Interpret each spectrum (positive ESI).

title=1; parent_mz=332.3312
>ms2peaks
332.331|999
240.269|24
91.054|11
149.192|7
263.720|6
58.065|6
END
Tentatively Benzyl-dimethyl-tetradecylammonium, CCCCCCCCCCCCCC[N+](C)(C)Cc1ccccc1 or a related isomer (C23H42N, [M]+). RT 4.2 min. Energy setting: 21.
Annotated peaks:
332.331 C23H42N+ (precursor)
240.269 C16H34N+ (C7H8 lost)
91.054 C7H7+
58.065 C3H8N+
Ranked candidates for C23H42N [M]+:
Benzyl-dimethyl-tetradecylammonium, CCCCCCCCCCCCCC[N+](C)(C)Cc1ccccc1 60%
benzyl-(2-ethyldodecyl)-dimethylazanium, CCCCCCCCCCC(CC)C[N+](C)(C)Cc1ccccc1 3%
other 37%

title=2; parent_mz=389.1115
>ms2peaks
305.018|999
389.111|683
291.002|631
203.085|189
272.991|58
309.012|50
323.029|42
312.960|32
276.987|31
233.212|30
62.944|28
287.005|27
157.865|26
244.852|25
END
Likely metal adduct ion. RT 4.2 min. Energy setting: 21.

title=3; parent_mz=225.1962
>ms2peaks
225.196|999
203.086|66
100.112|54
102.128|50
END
Tentative composition C13H25N2O+. RT 4.2 min. Energy setting: 21.
Annotated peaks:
225.196 C13H25N2O+ (precursor)
102.128 C6H16N+ (C7H9NO lost)
100.112 C6H14N+ (C7H11NO lost)
Ranked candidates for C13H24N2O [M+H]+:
Dicyclohexylurea, O=C(NC1CCCCC1)NC1CCCCC1 21%
other 79%

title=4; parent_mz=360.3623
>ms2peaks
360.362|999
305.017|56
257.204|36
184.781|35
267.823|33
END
Tentative composition C25H46N+. RT 4.2 min. Energy setting: 21.

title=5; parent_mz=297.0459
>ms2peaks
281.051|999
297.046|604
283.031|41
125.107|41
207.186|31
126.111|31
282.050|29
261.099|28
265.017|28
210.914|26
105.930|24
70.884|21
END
Likely siloxane background ion. The spectrum may be mixed. RT 4.2 min. Energy setting: 21.

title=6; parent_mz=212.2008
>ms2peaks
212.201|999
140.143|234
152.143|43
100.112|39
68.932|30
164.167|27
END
C13H26NO+; most likely C13H25NO as [M+H]+. No structure assigned. RT 4.2 min. Energy setting: 21.
Annotated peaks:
212.201 C13H26NO+ (precursor)
152.143 C10H18N+ (C3H8O lost)
140.143 C9H18N+ (C4H8O lost)
100.112 C6H14N+ (C7H12O lost)

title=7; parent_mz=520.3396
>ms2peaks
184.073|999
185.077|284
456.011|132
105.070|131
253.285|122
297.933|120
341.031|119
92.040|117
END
Probably LPC 18:2, C26H50NO7P, as [M+H]+. RT 4.2 min. Energy setting: 21.
Annotated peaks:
184.073 C5H15NO4P+
105.070 C8H9+

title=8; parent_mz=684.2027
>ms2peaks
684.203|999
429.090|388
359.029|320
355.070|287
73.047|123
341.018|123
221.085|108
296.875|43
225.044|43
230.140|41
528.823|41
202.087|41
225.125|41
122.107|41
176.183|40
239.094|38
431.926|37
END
Likely siloxane background ion. RT 4.2 min. Energy setting: 21.

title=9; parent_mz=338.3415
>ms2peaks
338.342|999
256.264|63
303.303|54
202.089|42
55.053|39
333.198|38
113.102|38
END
Tentative composition C22H44NO+. RT 4.2 min. Energy setting: 21.

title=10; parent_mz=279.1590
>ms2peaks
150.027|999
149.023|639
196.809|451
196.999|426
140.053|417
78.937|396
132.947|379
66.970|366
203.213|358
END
Composition C16H23O4+; not identified further. This scan alone may not settle the call. Some main peaks are unassigned, so the spectrum may be mixed. RT 4.2 min. Energy setting: 21.

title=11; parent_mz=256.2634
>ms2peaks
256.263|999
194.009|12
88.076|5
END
Composition C16H34NO+; not identified further. This scan alone may not settle the call. RT 4.3 min. Energy setting: 21.

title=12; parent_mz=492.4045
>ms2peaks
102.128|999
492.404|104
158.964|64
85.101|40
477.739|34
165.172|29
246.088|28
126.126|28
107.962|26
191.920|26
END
Tentatively CCCCCCNC(=O)CCC(C)C1CCC2C3C(O)CC4CC(O)CCC4(C)C3CC(O)C12C or a related isomer (C30H53NO4, [M+H]+). RT 4.3 min. Energy setting: 21.
Annotated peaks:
492.404 C30H54NO4+ (precursor)
102.128 C6H16N+
85.101 C6H13+
Ranked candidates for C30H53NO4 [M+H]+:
CCCCCCNC(=O)CCC(C)C1CCC2C3C(O)CC4CC(O)CCC4(C)C3CC(O)C12C 24%
CCCCCCNC(=O)CCC(C)C1CCC2C3C(O)C(O)C4CC(O)CCC4(C)C3CCC12C (in silico) 4%
other 72%

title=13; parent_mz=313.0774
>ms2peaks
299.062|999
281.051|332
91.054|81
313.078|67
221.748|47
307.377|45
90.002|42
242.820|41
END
Losses from the precursor: CH4O to 281.051. No formula scored well. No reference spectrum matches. The spectrum may be mixed. RT 4.3 min. Energy setting: 21.

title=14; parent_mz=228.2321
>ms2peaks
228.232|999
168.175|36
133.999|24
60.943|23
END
Composition C14H30NO+; not identified further. This scan alone may not settle the call. RT 4.3 min. Energy setting: 21.

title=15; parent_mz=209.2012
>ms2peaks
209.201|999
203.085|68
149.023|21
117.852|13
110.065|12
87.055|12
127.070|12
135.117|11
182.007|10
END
No formula scored well. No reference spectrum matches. RT 4.3 min. Energy setting: 21.

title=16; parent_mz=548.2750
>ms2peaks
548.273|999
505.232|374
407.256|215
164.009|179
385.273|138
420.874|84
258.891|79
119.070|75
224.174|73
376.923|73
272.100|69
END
A weak lead: LPE 22:6, C27H44NO7P, [M+Na]+. RT 4.3 min. Energy setting: 21.
Annotated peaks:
548.273 C27H44NNaO7P+ (precursor)
505.232 C25H39NaO7P+ (C2H5N lost)
385.273 C25H37O3+ (C2H7NNaO4P lost)
164.009 C2H8NNaO4P+
119.070 C5H11O3+

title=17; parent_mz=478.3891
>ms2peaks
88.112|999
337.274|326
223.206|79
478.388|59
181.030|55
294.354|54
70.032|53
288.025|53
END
Tentative composition C29H52NO4+. RT 4.3 min. Energy setting: 21.
Annotated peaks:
478.388 C29H52NO4+ (precursor)
337.274 C21H37O3+ (C8H15NO lost)
223.206 C15H27O+
88.112 C5H14N+
Ranked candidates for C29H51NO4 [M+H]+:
CCCCCNC(=O)CCC(C)C1CCC2C3C(O)CC4CC(O)CCC4(C)C3CC(O)C12C 13%
other 87%

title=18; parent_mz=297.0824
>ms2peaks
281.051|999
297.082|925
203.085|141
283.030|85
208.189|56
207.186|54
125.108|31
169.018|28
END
Likely siloxane background ion. This scan alone may not settle the call. RT 4.3 min. Energy setting: 21.

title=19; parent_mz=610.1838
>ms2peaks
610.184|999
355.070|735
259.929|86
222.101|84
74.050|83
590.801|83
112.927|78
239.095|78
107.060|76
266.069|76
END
Likely siloxane background ion. This scan alone may not settle the call. RT 4.3 min. Energy setting: 21.

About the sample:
Organism: Homo sapiens; human cytomegalovirus
Mass spectrometer: Thermo Orbitrap Exploris 240
Study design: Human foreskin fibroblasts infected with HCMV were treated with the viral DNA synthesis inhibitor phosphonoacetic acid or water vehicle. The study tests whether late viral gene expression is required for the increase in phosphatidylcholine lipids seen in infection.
Dose: 100 ug/mL
Treatment: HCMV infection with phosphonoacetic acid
Time: 72 hours post infection
Strain: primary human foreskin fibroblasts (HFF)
Material: cultured primary fibroblast cells
Method: positive mode, reversed phase C18
Project: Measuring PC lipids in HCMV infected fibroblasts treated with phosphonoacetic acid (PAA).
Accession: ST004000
